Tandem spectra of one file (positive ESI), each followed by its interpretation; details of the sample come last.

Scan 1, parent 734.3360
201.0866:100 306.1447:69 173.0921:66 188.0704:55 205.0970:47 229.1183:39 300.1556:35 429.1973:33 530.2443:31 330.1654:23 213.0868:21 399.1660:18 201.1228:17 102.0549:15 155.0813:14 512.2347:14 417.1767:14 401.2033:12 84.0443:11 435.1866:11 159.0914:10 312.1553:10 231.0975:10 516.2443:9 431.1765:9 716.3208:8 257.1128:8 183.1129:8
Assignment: Small ions: 173.0921 C7H13N2O3+, 159.0914 C10H11N2+, 155.0813 C7H11N2O2+, 102.0549 C4H8NO2+, 84.0443 C4H6NO+. No formula scored well. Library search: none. Eluted at 3.8 min.

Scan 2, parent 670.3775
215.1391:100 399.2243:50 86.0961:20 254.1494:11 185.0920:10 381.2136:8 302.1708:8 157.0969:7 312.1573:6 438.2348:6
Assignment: Small ions: 157.0969 C7H13N2O2+, 86.0961 C5H12N+. Often a marker: 86.0961 (leucine or isoleucine immonium); isomers are possible. No formula scored well. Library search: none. Eluted at 3.8 min.

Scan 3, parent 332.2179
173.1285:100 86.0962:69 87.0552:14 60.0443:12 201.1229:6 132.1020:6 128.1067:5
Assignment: [M+H]+ of C15H29N3O5; a weak lead is Ser-Ile-Leu, CCC(C)C(NC(=O)C(N)CO)C(=O)NC(CC(C)C)C(=O)O or something close to it. Likely class: Carboxylic acids and derivatives. (p = 0.51). Eluted at 3.8 min.
Fragment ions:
60.0443 = C2H6NO+
86.0962 = C5H12N+
87.0552 = C3H7N2O+
128.1067 = C7H14NO+
132.1020 = C6H14NO2+
173.1285 = C8H17N2O2+
201.1229 = C9H17N2O3+
Candidates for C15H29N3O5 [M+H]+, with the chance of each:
0.16 Ser-Ile-Ile, CCC(C)C(NC(=O)C(NC(=O)C(N)CO)C(C)CC)C(=O)O
0.10 Ser-Ile-Leu, CCC(C)C(NC(=O)C(N)CO)C(=O)NC(CC(C)C)C(=O)O
0.04 Ser-Leu-Leu, CC(C)CC(NC(=O)C(CC(C)C)NC(=O)C(N)CO)C(=O)O
0.04 Ser-Leu-Ile, CCC(C)C(NC(=O)C(CC(C)C)NC(=O)C(N)CO)C(=O)O
0.66 other

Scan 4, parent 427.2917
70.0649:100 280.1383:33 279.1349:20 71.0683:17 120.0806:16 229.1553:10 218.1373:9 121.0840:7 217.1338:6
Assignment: Likely formula C21H38N4O5 ([M+H]+, ion C21H39N4O5+). This scan alone may not settle the call. (p = 0.87). Eluted at 3.9 min.
Fragment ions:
70.0649 = C4H8N+
120.0806 = C8H10N+
217.1338 = C13H17N2O+
229.1553 = C11H21N2O3+
Candidates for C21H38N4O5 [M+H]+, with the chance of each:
0.12 CC(C)CC(NC(=O)C(N)C(C)C)C(=O)N1CCCC1C(=O)NC(C(=O)O)C(C)C
0.05 CCC(C)C(NC(=O)C(N)C(C)C)C(=O)N1CCCC1C(=O)NC(C(=O)O)C(C)C (in silico)
0.83 other

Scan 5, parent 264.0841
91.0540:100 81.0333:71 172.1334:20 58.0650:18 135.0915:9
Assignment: Small ions: 91.0540 C7H7+, 81.0333 C5H5O+, 58.0650 C3H8N+. Often a marker: 91.0540 (benzyl or tropylium); isomers are possible. Candidate ion formulas, none certain: C6H19NO8P+ (score 0.35, explains 68%). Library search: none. Eluted at 3.9 min.

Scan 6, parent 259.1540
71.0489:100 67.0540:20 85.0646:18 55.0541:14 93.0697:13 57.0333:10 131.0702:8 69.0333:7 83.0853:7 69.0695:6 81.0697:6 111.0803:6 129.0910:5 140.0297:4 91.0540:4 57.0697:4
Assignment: Likely formula C13H22O5 ([M+H]+, ion C13H23O5+). (p = 0.83). Eluted at 3.9 min.
Fragment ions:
55.0541 = C4H7+
57.0333 = C3H5O+
57.0697 = C4H9+
67.0540 = C5H7+
69.0333 = C4H5O+
69.0695 = C5H9+
71.0489 = C4H7O+
81.0697 = C6H9+
83.0853 = C6H11+
85.0646 = C5H9O+
91.0540 = C7H7+
93.0697 = C7H9+
111.0803 = C7H11O+
129.0910 = C7H13O2+
131.0702 = C6H11O3+

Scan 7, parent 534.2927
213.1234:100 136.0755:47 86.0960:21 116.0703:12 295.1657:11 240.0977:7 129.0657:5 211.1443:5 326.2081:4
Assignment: Likely formula C26H39N5O7 ([M+H]+, ion C26H40N5O7+). (p = 0.88). Eluted at 3.9 min.
Fragment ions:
86.0960 = C5H12N+
116.0703 = C5H10NO2+
129.0657 = C5H9N2O2+
136.0755 = C8H10NO+
211.1443 = C11H19N2O2+
213.1234 = C10H17N2O3+
240.0977 = C10H14N3O4+
295.1657 = C15H23N2O4+

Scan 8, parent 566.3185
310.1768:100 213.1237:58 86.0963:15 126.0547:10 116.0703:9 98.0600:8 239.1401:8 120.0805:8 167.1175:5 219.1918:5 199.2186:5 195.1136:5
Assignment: Small ions: 167.1175 C9H15N2O+, 126.0547 C6H8NO2+, 120.0805 C8H10N+, 116.0703 C5H10NO2+, 98.0600 C5H8NO+, 86.0963 C5H12N+. No formula scored well. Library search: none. Eluted at 3.9 min.

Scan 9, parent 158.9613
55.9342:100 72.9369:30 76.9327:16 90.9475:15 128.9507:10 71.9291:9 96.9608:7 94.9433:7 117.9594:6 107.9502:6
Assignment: Likely inorganic or metal-containing ion. (p = 0.80). Eluted at 3.9 min.

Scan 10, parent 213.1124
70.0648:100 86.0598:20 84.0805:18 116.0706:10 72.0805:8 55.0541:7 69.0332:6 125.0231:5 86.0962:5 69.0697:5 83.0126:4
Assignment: Small ions: 125.0231 C6H5O3+, 84.0805 C5H10N+, 72.0805 C4H10N+, 70.0648 C4H8N+, 69.0332 C4H5O+, 55.0541 C4H7+. Often a marker: 84.0805 (lysine or pipecolate immonium), 70.0648 (proline immonium); isomers are possible. No formula scored well. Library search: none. Eluted at 3.9 min.

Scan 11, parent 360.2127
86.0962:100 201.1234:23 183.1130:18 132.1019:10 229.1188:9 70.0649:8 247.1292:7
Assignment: [M+H]+ of C16H29N3O6; a weak lead is Leu-Asp-Ile, CCC(C)C(NC(=O)C(CC(=O)O)NC(=O)C(N)CC(C)C)C(=O)O or something close to it. (p = 0.51). Eluted at 4.0 min.
Fragment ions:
70.0649 = C4H8N+
86.0962 = C5H12N+
132.1019 = C6H14NO2+
183.1130 = C9H15N2O2+
201.1234 = C9H17N2O3+
229.1188 = C10H17N2O4+
247.1292 = C10H19N2O5+
Candidates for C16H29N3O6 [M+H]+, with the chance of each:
0.13 Ile-Asp-Ile, CCC(C)C(N)C(=O)NC(CC(=O)O)C(=O)NC(C(=O)O)C(C)CC
0.08 Leu-Asp-Ile, CCC(C)C(NC(=O)C(CC(=O)O)NC(=O)C(N)CC(C)C)C(=O)O
0.06 Ile-Asp-Leu, CCC(C)C(N)C(=O)NC(CC(=O)O)C(=O)NC(CC(C)C)C(=O)O
0.06 Leu-Asp-Leu, CC(C)CC(N)C(=O)NC(CC(=O)O)C(=O)NC(CC(C)C)C(=O)O
0.67 other

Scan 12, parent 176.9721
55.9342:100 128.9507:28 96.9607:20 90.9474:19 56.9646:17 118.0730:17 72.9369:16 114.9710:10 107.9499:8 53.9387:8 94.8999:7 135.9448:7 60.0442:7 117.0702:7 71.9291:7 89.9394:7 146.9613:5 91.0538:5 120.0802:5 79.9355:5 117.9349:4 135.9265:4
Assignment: Likely inorganic or metal-containing ion. (p = 0.80). Eluted at 4.0 min.

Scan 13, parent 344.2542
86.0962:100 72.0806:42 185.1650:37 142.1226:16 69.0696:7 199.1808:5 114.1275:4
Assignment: [M+H]+ of C17H33N3O4; a weak lead is Val-Leu-Ile, CCC(C)C(NC(=O)C(CC(C)C)NC(=O)C(N)C(C)C)C(=O)O or something close to it. Likely class: Polypeptides. (p = 0.51). Eluted at 4.1 min.
Fragment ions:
69.0696 = C5H9+
72.0806 = C4H10N+
86.0962 = C5H12N+
114.1275 = C7H16N+
142.1226 = C8H16NO+
185.1650 = C10H21N2O+
199.1808 = C11H23N2O+
Candidates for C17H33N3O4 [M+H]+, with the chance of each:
0.06 Val-Ile-Ile, CCC(C)C(NC(=O)C(NC(=O)C(N)C(C)C)C(C)CC)C(=O)O
0.04 Val-Ile-Leu, CCC(C)C(NC(=O)C(N)C(C)C)C(=O)NC(CC(C)C)C(=O)O
0.03 Val-Leu-Ile, CCC(C)C(NC(=O)C(CC(C)C)NC(=O)C(N)C(C)C)C(=O)O
0.87 other

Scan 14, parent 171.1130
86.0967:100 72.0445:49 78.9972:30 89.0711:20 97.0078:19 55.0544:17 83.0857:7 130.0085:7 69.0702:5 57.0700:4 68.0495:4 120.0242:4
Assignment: Likely formula C8H14N2O2 ([M+H]+, ion C8H15N2O2+). (p = 0.84). Eluted at 4.1 min.
Fragment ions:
55.0544 = C4H7+
57.0700 = C4H9+
68.0495 = C4H6N+
69.0702 = C5H9+
72.0445 = C3H6NO+
83.0857 = C6H11+
86.0967 = C5H12N+
89.0711 = C3H9N2O+

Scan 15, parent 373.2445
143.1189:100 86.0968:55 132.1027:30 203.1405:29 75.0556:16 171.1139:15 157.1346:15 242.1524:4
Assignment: Ion formula C17H33N4O5+; adduct and structure open. This scan alone may not settle the call. Eluted at 4.1 min.

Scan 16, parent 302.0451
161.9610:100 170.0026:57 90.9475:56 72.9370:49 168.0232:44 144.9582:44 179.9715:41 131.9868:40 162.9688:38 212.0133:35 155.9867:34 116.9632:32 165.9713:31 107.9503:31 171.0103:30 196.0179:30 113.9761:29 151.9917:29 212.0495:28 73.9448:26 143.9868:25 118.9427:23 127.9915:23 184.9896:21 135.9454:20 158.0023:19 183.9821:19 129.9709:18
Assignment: Likely inorganic or metal-containing ion. (p = 0.80). Eluted at 4.1 min.

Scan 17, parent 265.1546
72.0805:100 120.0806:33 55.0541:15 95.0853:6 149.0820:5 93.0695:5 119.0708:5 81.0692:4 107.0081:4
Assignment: [M+H]+ of C14H20N2O3; probably Valylphenylalanine, CC(C)C(N)C(=O)NC(Cc1ccccc1)C(=O)O or a near isomer. (p = 0.75). Eluted at 4.2 min.
Fragment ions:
55.0541 = C4H7+
72.0805 = C4H10N+
81.0692 = C6H9+
93.0695 = C7H9+
95.0853 = C7H11+
119.0708 = C5H11O3+
120.0806 = C8H10N+
Candidates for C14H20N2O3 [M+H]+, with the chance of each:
0.75 Valylphenylalanine, CC(C)C(N)C(=O)NC(Cc1ccccc1)C(=O)O
0.25 other

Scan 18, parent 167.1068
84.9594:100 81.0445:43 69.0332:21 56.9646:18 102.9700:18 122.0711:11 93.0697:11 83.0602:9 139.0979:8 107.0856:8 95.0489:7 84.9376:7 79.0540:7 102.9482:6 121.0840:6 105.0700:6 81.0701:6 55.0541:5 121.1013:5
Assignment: Ion formula probably C10H15O2+. Some main peaks are unassigned, so the spectrum may be mixed. Eluted at 4.2 min.

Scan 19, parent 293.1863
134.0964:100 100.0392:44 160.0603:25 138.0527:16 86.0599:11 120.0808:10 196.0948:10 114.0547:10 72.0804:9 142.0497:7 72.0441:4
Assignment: Ion formula probably C16H25N2O3+. (p = 0.58). Eluted at 4.2 min.
Fragment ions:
72.0441 = C3H6NO+
72.0804 = C4H10N+
86.0599 = C4H8NO+
100.0392 = C4H6NO2+
114.0547 = C5H8NO2+
120.0808 = C8H10N+
134.0964 = C9H12N+
142.0497 = C6H8NO3+

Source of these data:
Species: Amycolatopsis japonicum
Mass spectrometer: Orbitrap ID-X
Preparation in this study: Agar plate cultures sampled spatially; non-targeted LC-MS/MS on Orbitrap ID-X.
Setting: agar plate
Study: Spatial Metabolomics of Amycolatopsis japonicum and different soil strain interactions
